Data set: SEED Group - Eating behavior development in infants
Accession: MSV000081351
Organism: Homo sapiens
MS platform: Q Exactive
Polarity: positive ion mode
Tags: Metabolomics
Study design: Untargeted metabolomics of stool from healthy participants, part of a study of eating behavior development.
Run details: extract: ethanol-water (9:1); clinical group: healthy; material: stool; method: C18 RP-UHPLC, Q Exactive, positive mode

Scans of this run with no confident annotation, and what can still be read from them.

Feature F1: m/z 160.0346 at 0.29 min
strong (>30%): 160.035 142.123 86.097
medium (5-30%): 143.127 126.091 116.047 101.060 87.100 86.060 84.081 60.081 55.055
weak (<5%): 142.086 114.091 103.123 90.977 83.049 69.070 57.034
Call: No annotation.

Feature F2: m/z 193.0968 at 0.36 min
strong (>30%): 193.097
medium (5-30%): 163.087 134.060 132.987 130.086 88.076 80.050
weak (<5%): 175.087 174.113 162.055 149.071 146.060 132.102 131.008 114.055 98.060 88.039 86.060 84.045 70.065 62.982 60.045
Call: [M+H]+ of C10H12N2O2, probably 3-Hydroxycotinine, CN1C(=O)C(O)CC1c1cccnc1. Class: Pyridines and derivatives. Estimated probability 0.78.
Peaks:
  m/z 60.045 C2H6NO+
  m/z 70.065 C4H8N+ pyrrolinium (proline/pyrrolidine immonium)
  m/z 80.050 C5H6N+
  m/z 84.045 C4H6NO+
  m/z 86.060 C4H8NO+
  m/z 88.039 C3H6NO2+
  m/z 88.076 C4H10NO+
  m/z 98.060 C5H8NO+
  m/z 114.055 C5H8NO2+
  m/z 134.060 C8H8NO+
  m/z 146.060 C9H8NO+
  m/z 149.071 C8H9N2O+
  m/z 162.055 C9H8NO2+
  m/z 163.087 C9H11N2O+
  m/z 175.087 C10H11N2O+
  m/z 193.097 C10H13N2O2+ (precursor)
Candidates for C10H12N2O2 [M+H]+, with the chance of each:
  0.78 3-Hydroxycotinine, CN1C(=O)C(O)CC1c1cccnc1
  0.06 4-hydroxy-1-methyl-5-pyridin-3-ylpyrrolidin-2-one, CN1C(=O)CC(O)C1c1cccnc1
  0.05 3-hydroxy-1-methyl-5-pyridin-4-ylpyrrolidin-2-one, CN1C(=O)C(O)CC1c1ccncc1
  0.11 none of these

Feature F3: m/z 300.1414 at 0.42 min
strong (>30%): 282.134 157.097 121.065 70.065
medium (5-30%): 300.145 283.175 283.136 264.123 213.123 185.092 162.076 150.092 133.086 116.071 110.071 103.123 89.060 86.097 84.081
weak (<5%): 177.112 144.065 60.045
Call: Likely formula C12H23NO6 ([M+Na]+, ion C12H23NNaO6+). Another ion of the same compound would help confirm this. Estimated probability 0.92.
Peaks:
  m/z 60.045 C2H6NO+
  m/z 70.065 C4H8N+
  m/z 84.081 C5H10N+
  m/z 86.097 C5H12N+
  m/z 89.060 C4H9O2+
  m/z 116.071 C5H10NO2+
  m/z 121.065 C8H9O+
  m/z 144.065 C6H10NO3+
  m/z 150.092 C9H12NO+
  m/z 162.076 C6H12NO4+
  m/z 177.112 C8H17O4+
  m/z 300.145 C12H23NNaO6+ (precursor)

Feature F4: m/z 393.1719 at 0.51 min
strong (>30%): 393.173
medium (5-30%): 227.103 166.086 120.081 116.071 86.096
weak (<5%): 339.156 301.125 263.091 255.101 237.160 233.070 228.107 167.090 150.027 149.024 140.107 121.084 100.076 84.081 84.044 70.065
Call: Small ions: 140.107 C8H14NO+, 120.081 C8H10N+, 116.071 C5H10NO2+, 100.076 C5H10NO+, 86.096 C5H12N+, 84.081 C5H10N+, 84.044 C4H6NO+, 70.065 C4H8N+. Often a marker: 120.081 (phenylalanine immonium), 86.096 (leucine or isoleucine immonium), 84.081 (lysine or pipecolate immonium); isomers are possible.

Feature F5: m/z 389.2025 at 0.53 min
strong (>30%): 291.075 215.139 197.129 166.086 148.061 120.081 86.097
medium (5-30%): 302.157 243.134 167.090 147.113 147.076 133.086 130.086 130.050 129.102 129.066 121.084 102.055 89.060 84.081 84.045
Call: Tentatively Leu-Glu-Gln, CC(C)CC(N)C(=O)NC(CCC(=O)O)C(=O)NC(CCC(N)=O)C(=O)O or a related isomer (C16H28N4O7, [M+H]+). Estimated probability 0.50.
Peaks:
  m/z 84.045 C4H6NO+
  m/z 84.081 C5H10N+
  m/z 86.097 C5H12N+
  m/z 89.060 C4H9O2+
  m/z 102.055 C4H8NO2+
  m/z 120.081 C8H10N+
  m/z 129.066 C5H9N2O2+
  m/z 129.102 C6H13N2O+
  m/z 130.050 C5H8NO3+
  m/z 130.086 C6H12NO2+
  m/z 147.076 C5H11N2O3+
  m/z 147.113 C6H15N2O2+
  m/z 148.061 C5H10NO4+
  m/z 166.086 C9H12NO2+
  m/z 197.129 C10H17N2O2+
  m/z 215.139 C10H19N2O3+
  m/z 243.134 C11H19N2O4+

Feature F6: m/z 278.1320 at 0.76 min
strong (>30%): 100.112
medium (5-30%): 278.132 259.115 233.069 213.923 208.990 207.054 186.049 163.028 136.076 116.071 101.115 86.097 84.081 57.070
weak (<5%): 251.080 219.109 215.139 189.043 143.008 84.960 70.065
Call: Formula candidates: C14H20N3OS+, score 0.62. The first would be C14H19N3OS as [M+H]+. Under C14H20N3OS+: peaks explained: 136.076 C8H10NO+, 100.112 C6H14N+, 86.097 C5H12N+, 84.081 C5H10N+, 70.065 C4H8N+, 57.070 C4H9+.

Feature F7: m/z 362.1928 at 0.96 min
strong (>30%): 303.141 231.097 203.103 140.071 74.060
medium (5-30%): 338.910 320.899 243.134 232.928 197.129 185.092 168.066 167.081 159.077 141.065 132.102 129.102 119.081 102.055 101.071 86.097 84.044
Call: Tentatively Thr-Glu-Ile, CCC(C)C(NC(=O)C(CCC(=O)O)NC(=O)C(N)C(C)O)C(=O)O or a related isomer (C15H27N3O7, [M+H]+). Class: Polypeptides. Estimated probability 0.51.
Peaks:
  m/z 74.060 C3H8NO+
  m/z 84.044 C4H6NO+
  m/z 86.097 C5H12N+
  m/z 101.071 C4H9N2O+
  m/z 102.055 C4H8NO2+
  m/z 119.081 C4H11N2O2+
  m/z 129.102 C6H13N2O+
  m/z 132.102 C6H14NO2+
  m/z 140.071 C7H10NO2+
  m/z 141.065 C6H9N2O2+
  m/z 159.077 C6H11N2O3+
  m/z 167.081 C8H11N2O2+
  m/z 168.066 C8H10NO3+
  m/z 185.092 C8H13N2O3+
  m/z 197.129 C10H17N2O2+
  m/z 203.103 C8H15N2O4+
  m/z 231.097 C9H15N2O5+
  m/z 243.134 C11H19N2O4+
Candidates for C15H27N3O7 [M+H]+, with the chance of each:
  0.25 Thr-Glu-Leu, CC(C)CC(NC(=O)C(CCC(=O)O)NC(=O)C(N)C(C)O)C(=O)O
  0.09 Thr-Glu-Ile, CCC(C)C(NC(=O)C(CCC(=O)O)NC(=O)C(N)C(C)O)C(=O)O
  0.66 none of these

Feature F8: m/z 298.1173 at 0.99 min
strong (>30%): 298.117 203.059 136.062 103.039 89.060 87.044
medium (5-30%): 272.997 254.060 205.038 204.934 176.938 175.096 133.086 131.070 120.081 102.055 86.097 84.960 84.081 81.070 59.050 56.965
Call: Small ions: 136.062 C5H6N5+, 131.070 C6H11O3+, 120.081 C8H10N+, 103.039 C4H7O3+, 102.055 C4H8NO2+, 89.060 C4H9O2+, 87.044 C4H7O2+, 86.097 C5H12N+, 84.081 C5H10N+, 81.070 C6H9+, 59.050 C3H7O+. Often a marker: 136.062 (protonated adenine), 89.060 (polyethylene glycol unit); isomers are possible.

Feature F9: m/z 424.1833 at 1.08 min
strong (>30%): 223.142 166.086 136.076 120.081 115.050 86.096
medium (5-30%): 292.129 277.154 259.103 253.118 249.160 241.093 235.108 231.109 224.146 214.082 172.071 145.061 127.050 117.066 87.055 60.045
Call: Small ions: 172.071 C6H10N3O3+, 145.061 C5H9N2O3+, 136.076 C8H10NO+, 127.050 C5H7N2O2+, 120.081 C8H10N+, 117.066 C4H9N2O2+, 115.050 C4H7N2O2+, 87.055 C3H7N2O+, 86.096 C5H12N+, 60.045 C2H6NO+. Often a marker: 136.076 (tyrosine immonium), 120.081 (phenylalanine immonium); isomers are possible.

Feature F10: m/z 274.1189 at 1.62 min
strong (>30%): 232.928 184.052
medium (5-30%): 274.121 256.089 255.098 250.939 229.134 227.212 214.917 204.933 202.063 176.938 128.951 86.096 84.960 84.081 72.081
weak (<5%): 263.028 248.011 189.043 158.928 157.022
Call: Small ions: 86.096 C5H12N+, 84.081 C5H10N+, 72.081 C4H10N+.

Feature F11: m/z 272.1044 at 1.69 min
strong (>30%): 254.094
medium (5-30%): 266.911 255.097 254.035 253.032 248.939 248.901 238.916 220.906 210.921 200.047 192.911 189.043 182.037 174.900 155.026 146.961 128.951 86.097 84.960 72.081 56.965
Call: Likely formula C13H18ClNO3 ([M+H]+, ion C13H19ClNO3+). Much of the strong signal is not assigned to this ion.

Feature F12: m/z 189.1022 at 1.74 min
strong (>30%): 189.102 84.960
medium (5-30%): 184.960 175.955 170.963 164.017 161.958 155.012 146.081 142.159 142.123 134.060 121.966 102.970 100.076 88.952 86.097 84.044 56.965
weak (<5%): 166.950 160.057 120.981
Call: Ion formula probably C11H13N2O+.

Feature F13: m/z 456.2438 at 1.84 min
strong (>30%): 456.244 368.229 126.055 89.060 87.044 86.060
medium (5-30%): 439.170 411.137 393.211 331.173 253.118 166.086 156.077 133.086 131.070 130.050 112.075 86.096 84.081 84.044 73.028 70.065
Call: Ion formula probably C19H38NO11+. Another ion of the same compound would help confirm this. Estimated probability 0.68.
Peaks:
  m/z 70.065 C4H8N+
  m/z 73.028 C3H5O2+
  m/z 84.044 C4H6NO+
  m/z 84.081 C5H10N+
  m/z 86.060 C4H8NO+
  m/z 86.096 C5H12N+
  m/z 87.044 C4H7O2+
  m/z 89.060 C4H9O2+
  m/z 112.075 C6H10NO+
  m/z 126.055 C6H8NO2+
  m/z 130.050 C5H8NO3+
  m/z 131.070 C6H11O3+
  m/z 166.086 C9H12NO2+
  m/z 368.229 C16H34NO8+
  m/z 393.211 C18H33O9+
  m/z 456.244 C19H38NO11+ (precursor)

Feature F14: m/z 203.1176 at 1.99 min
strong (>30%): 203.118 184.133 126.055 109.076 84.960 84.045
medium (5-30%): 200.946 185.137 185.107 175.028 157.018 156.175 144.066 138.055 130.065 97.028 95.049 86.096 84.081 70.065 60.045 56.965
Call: Ion formula probably C12H15N2O+.

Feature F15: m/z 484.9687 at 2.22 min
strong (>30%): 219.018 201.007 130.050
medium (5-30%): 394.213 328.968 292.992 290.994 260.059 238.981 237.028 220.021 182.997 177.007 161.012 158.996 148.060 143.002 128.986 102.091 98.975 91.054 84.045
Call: Small ions: 130.050 C5H8NO3+, 102.091 C5H12NO+, 91.054 C7H7+, 84.045 C4H6NO+.

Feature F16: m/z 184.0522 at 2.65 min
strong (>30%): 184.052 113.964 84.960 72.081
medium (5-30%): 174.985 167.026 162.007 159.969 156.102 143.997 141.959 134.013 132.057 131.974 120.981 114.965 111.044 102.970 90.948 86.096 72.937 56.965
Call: Precursor loses NH3 to 167.026. Small ions: 72.081 C4H10N+.

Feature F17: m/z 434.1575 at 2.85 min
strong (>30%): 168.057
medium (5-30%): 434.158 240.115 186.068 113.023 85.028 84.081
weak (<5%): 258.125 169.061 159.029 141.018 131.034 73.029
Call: Ion formula probably C19H29ClNO8+. Estimated probability 0.70.
Peaks:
  m/z 84.081 C5H10N+
  m/z 85.028 C4H5O2+
  m/z 113.023 C5H5O3+
  m/z 131.034 C5H7O4+
  m/z 141.018 C6H5O4+
  m/z 159.029 C6H7O5+
  m/z 168.057 C9H11ClN+
  m/z 186.068 C9H13ClNO+
  m/z 240.115 C13H19ClNO+
  m/z 258.125 C13H21ClNO2+
  m/z 434.158 C19H29ClNO8+ (precursor)

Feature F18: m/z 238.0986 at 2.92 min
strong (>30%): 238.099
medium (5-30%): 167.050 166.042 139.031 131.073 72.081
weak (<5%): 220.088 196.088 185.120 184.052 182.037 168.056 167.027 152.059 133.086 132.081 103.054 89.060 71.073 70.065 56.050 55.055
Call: Tentatively Radafaxine, CC1NC(C)(C)COC1(O)c1cccc(Cl)c1 (C13H18ClNO2, [M+H-H2O]+). Estimated probability 0.67.
Peaks:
  m/z 55.055 C4H7+
  m/z 56.050 C3H6N+
  m/z 70.065 C4H8N+
  m/z 72.081 C4H10N+
  m/z 103.054 C8H7+
  m/z 131.073 C9H9N+•
  m/z 132.081 C9H10N+
  m/z 139.031 C8H8Cl+
  m/z 166.042 C9H9ClN+
  m/z 167.050 C9H10ClN+•
  m/z 182.037 C9H9ClNO+
  m/z 184.052 C9H11ClNO+
  m/z 196.088 C11H15ClN+
  m/z 220.088 C13H15ClN+
  m/z 238.099 C13H17ClNO+ (precursor)
Candidates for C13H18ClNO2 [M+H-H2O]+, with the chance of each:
  0.67 Radafaxine, CC1NC(C)(C)COC1(O)c1cccc(Cl)c1
  0.23 hydroxybupropion, CC(NC(C)(C)CO)C(=O)c1cccc(Cl)c1
  0.10 none of these

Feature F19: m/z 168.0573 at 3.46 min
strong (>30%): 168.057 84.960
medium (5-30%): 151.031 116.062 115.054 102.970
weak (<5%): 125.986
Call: Ion formula probably C9H11ClN+. The call may need more than this one scan. Much of the strong signal is not assigned to this ion.

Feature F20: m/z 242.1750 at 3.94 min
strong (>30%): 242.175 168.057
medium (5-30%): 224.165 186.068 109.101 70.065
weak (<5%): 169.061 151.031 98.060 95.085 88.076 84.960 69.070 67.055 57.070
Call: Ion formula probably C13H24NO3+. Much of the strong signal is not assigned to this ion.

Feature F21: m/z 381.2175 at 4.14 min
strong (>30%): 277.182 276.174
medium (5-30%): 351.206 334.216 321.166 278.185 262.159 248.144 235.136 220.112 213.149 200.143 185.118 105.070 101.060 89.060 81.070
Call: Ion formula probably C23H29N2O3+. Estimated probability 0.69.
Peaks:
  m/z 81.070 C6H9+
  m/z 101.060 C5H9O2+
  m/z 105.070 C8H9+
  m/z 185.118 C10H17O3+
  m/z 200.143 C14H18N+
  m/z 213.149 C12H21O3+
  m/z 220.112 C16H14N+
  m/z 235.136 C17H17N+•
  m/z 248.144 C18H18N+
  m/z 262.159 C19H20N+
  m/z 276.174 C20H22N+
  m/z 277.182 C20H23N+•
  m/z 351.206 C22H27N2O2+

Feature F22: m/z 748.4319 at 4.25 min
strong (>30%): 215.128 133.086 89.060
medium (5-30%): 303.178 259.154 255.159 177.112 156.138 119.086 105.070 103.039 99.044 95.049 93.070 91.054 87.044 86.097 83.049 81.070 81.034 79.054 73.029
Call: Formula candidates: C33H66NO17+, score 0.55. Under C33H66NO17+: fragment formulas: 259.154 C13H23O5+, 255.159 C14H23O4+, 215.128 C11H19O4+, 177.112 C8H17O4+, 156.138 C9H18NO+, 119.086 C9H11+, 105.070 C8H9+, 103.039 C4H7O3+, 99.044 C5H7O2+, 95.049 C6H7O+, 93.070 C7H9+, 91.054 C7H7+, 89.060 C4H9O2+, 87.044 C4H7O2+, 83.049 C5H7O+, 81.070 C6H9+, 81.034 C5H5O+, 79.054 C6H7+, 73.029 C3H5O2+.
